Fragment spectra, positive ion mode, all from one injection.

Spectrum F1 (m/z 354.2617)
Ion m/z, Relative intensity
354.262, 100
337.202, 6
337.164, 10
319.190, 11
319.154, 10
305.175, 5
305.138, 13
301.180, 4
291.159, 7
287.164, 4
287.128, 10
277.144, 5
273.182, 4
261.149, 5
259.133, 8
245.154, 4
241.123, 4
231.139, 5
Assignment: Ion formula C18H37NNaO4+; adduct and structure open. This ion alone may not settle the call. RT = 501 s

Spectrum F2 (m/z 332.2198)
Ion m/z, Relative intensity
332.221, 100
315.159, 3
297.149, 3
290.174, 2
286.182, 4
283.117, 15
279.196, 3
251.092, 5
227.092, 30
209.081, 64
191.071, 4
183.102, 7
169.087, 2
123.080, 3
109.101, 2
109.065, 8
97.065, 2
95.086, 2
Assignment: Ion formula C18H31NNaO3+; adduct and structure open. This ion alone may not settle the call. Some main peaks are unassigned, so the spectrum may be mixed. RT = 517 s

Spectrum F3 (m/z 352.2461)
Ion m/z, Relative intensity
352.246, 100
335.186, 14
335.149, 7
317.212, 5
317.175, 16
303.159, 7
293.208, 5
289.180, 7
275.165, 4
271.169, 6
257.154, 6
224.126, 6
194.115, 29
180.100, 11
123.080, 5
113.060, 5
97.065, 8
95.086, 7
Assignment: Fragments with one fitting formula: 113.060 C6H9O2+, 97.065 C6H9O+, 95.086 C7H11+. RT = 530 s

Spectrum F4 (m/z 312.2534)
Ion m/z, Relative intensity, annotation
295.154, 21, 
294.242, 21, C18H32NO2+ (loss of H2O)
277.216, 74, C18H29O2+ (loss of H2O + NH3)
263.128, 100, 
221.117, 55, 
210.185, 27, C13H24NO+
189.112, 20, 
175.149, 20, 
170.118, 57, C9H16NO2+
151.112, 22, C10H15O+
137.023, 24, 
133.101, 20, C10H13+
125.096, 30, C8H13O+
123.117, 25, C9H15+
107.085, 23, C8H11+
97.101, 20, C7H13+
85.065, 20, C5H9O+
81.070, 26, C6H9+
Assignment: Ion formula C18H34NO3+; adduct and structure open. RT = 536 s

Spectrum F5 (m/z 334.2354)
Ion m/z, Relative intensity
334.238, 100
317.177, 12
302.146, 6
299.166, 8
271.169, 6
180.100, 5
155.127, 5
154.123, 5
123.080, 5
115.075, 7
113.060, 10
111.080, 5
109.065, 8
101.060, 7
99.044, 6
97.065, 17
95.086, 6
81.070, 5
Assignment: Fragments with one fitting formula: 154.123 C9H16NO+, 115.075 C6H11O2+, 113.060 C6H9O2+, 111.080 C7H11O+, 109.065 C7H9O+, 101.060 C5H9O2+, 99.044 C5H7O2+, 97.065 C6H9O+, 95.086 C7H11+, 81.070 C6H9+. RT = 537 s

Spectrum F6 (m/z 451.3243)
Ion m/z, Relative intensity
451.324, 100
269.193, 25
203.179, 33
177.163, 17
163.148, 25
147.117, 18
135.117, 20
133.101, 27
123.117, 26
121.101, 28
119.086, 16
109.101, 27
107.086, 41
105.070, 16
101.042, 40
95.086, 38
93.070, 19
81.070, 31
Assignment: Fragments with one fitting formula: 163.148 C12H19+, 147.117 C11H15+, 135.117 C10H15+, 133.101 C10H13+, 123.117 C9H15+, 121.101 C9H13+, 119.086 C9H11+, 109.101 C8H13+, 107.086 C8H11+, 105.070 C8H9+, 95.086 C7H11+, 93.070 C7H9+, 81.070 C6H9+. Ranked ion formulas (unconfirmed): C27H47O3S+, score 0.47. RT = 541 s

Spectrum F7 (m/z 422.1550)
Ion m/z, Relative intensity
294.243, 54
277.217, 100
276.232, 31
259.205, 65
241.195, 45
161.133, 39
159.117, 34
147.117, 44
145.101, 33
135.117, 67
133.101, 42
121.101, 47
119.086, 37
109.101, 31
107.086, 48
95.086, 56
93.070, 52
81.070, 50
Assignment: Fragments with one fitting formula: 161.133 C12H17+, 159.117 C12H15+, 147.117 C11H15+, 145.101 C11H13+, 135.117 C10H15+, 133.101 C10H13+, 121.101 C9H13+, 119.086 C9H11+, 109.101 C8H13+, 107.086 C8H11+, 95.086 C7H11+, 93.070 C7H9+, 81.070 C6H9+. Ranked ion formulas (unconfirmed): C21H29NO4PS+, score 0.10. RT = 546 s

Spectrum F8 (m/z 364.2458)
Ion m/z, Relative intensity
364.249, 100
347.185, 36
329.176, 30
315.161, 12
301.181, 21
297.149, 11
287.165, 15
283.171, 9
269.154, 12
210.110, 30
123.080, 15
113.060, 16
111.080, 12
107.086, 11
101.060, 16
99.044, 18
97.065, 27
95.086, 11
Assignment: Fragments with one fitting formula: 113.060 C6H9O2+, 111.080 C7H11O+, 107.086 C8H11+, 101.060 C5H9O2+, 99.044 C5H7O2+, 97.065 C6H9O+, 95.086 C7H11+. RT = 553 s

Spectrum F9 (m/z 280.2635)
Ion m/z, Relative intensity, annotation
280.264, 70, C18H34NO+ (precursor)
263.237, 77, C18H31O+ (loss of NH3)
245.227, 72, C18H29+ (loss of H2O + NH3)
161.132, 31, 
147.117, 28, C11H15+
135.117, 30, C10H15+
133.101, 40, C10H13+
123.117, 36, C9H15+
121.101, 27, C9H13+
119.086, 28, C9H11+
109.101, 76, C8H13+
107.086, 32, C8H11+
97.101, 37, C7H13+
97.065, 29, C6H9O+
95.086, 100, C7H11+
93.070, 28, C7H9+
83.086, 52, C6H11+
81.070, 92, C6H9+
Assignment: Likely the lipid FA 18:2 amide (C18H33NO, [M+H]+). RT = 565 s

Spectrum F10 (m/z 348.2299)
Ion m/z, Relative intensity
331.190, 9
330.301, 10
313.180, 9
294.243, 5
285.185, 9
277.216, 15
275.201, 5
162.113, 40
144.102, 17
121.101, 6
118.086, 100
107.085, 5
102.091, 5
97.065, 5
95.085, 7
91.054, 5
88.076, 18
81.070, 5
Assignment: Fragments with one fitting formula: 162.113 C7H16NO3+, 144.102 C7H14NO2+, 121.101 C9H13+, 118.086 C5H12NO2+, 97.065 C6H9O+, 95.085 C7H11+, 88.076 C4H10NO+. Ranked ion formulas (unconfirmed): C17H35NO4P+, score 0.09. RT = 567 s

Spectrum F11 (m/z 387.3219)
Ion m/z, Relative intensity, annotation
369.311, 15, C21H41N2O3+ (loss of H2O)
369.206, 16, 
355.154, 16, 
341.211, 15, 
323.200, 15, 
268.264, 22, C17H34NO+
197.078, 14, 
137.096, 14, C9H13O+
123.080, 22, 
123.042, 21, 
121.101, 20, C9H13+
119.086, 15, C9H11+
115.087, 100, C5H11N2O+
109.101, 15, C8H13+
107.086, 14, C8H11+
97.065, 24, C6H9O+
95.086, 18, C7H11+
93.070, 14, C7H9+
Assignment: Ion formula probably C21H43N2O4+. This spectrum alone may not be enough to confirm it. RT = 569 s

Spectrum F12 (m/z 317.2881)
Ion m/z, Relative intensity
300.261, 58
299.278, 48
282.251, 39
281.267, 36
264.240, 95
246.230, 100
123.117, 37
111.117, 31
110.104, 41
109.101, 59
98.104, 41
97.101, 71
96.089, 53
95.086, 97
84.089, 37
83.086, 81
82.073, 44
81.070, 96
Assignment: Precursor loses NH3 to 300.261, H2O to 299.278, H2O + NH3 to 282.251, 2 H2O to 281.267. Fragments with one fitting formula: 111.117 C8H15+, 109.101 C8H13+, 97.101 C7H13+, 95.086 C7H11+, 83.086 C6H11+, 81.070 C6H9+. RT = 571 s

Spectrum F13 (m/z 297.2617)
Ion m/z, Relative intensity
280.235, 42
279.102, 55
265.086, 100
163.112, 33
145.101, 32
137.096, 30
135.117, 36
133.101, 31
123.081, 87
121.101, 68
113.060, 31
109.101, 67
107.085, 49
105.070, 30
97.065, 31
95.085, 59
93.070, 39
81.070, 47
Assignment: Ion formula probably C18H34NO2+. What was isolated is the M+1 isotope of that ion. RT = 573 s

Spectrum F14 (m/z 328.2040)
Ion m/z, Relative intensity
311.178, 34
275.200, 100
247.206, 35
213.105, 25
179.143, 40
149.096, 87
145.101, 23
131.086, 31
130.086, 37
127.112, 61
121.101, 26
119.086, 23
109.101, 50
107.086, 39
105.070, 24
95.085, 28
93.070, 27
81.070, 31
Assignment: Precursor loses NH3 to 311.178. Fragments with one fitting formula: 149.096 C10H13O+, 145.101 C11H13+, 131.086 C10H11+, 130.086 C6H12NO2+, 127.112 C8H15O+, 121.101 C9H13+, 119.086 C9H11+, 109.101 C8H13+, 107.086 C8H11+, 105.070 C8H9+, 95.085 C7H11+, 93.070 C7H9+, 81.070 C6H9+. Ranked ion formulas (unconfirmed): C18H31ClNO2+, score 0.16. RT = 581 s

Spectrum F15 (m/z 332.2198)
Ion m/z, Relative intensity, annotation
332.220, 100, C18H31NNaO3+ (precursor)
300.253, 21, 
227.201, 36, C14H27O2+
191.180, 9, C14H23+
153.128, 7, C10H17O+
135.117, 24, C10H15+
121.101, 12, C9H13+
118.086, 14, C5H12NO2+
111.044, 9, C6H7O2+
109.101, 14, C8H13+
109.065, 6, C7H9O+
107.086, 10, C8H11+
100.076, 13, C5H10NO+
97.065, 8, C6H9O+
95.086, 18, C7H11+
86.060, 13, C4H8NO+
83.086, 7, C6H11+
81.070, 10, C6H9+
Assignment: Ion formula probably C18H31NNaO3+. This ion alone may not settle the call. RT = 582 s

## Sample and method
Source given for the study: environmental samples
MS platform: Q Exactive
Sample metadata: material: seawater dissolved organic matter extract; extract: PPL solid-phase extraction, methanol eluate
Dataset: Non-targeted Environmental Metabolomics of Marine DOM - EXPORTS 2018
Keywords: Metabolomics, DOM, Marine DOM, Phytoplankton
